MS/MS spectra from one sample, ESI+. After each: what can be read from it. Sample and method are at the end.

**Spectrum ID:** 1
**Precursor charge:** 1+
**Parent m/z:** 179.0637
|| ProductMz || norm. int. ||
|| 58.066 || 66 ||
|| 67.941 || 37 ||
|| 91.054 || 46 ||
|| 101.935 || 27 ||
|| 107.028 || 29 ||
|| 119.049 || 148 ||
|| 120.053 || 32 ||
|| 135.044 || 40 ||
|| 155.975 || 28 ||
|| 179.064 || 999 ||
Small ions: 91.054 C7H7+. Possible markers: 91.054 (benzyl or tropylium). No confident formula. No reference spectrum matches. Eluted at 97 s.

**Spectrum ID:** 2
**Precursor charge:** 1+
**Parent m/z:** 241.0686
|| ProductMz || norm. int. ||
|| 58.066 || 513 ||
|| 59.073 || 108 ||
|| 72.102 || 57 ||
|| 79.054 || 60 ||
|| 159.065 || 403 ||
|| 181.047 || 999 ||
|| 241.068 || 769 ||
Tentatively triacetin, CC(=O)OCC(COC(C)=O)OC(C)=O (C9H14O6, [M+Na]+). Confidence 0.65. Eluted at 113 s.
Candidates for C9H14O6 [M+Na]+, with the chance of each: triacetin, CC(=O)OCC(COC(C)=O)OC(C)=O, p=65% | something else, p=35%
Fragment ions: 241.068: precursor | 181.047: C7H10NaO4+ loss of C2H4O2 | 159.065: C7H11O4+ loss of C2H3NaO2 | 79.054: C6H7+

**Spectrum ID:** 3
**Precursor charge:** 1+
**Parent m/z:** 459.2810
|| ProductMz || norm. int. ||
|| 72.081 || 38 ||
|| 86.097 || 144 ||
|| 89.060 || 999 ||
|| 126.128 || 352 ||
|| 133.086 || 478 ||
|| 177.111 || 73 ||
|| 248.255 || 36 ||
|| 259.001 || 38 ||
Small ions: 133.086 C6H13O3+, 126.128 C8H16N+, 89.060 C4H9O2+, 86.097 C5H12N+. Possible markers: 133.086 (polyethylene glycol unit), 89.060 (polyethylene glycol unit). Candidate ion formulas, none certain: C21H39N4O7+ 0.22. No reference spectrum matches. Eluted at 118 s.

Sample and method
MS platform: Q Exactive
Sample: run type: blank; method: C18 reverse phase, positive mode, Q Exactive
Data set: CMI - SEED - Cecum Metabolomics
Keywords: rat, cecum, SEED, CMI
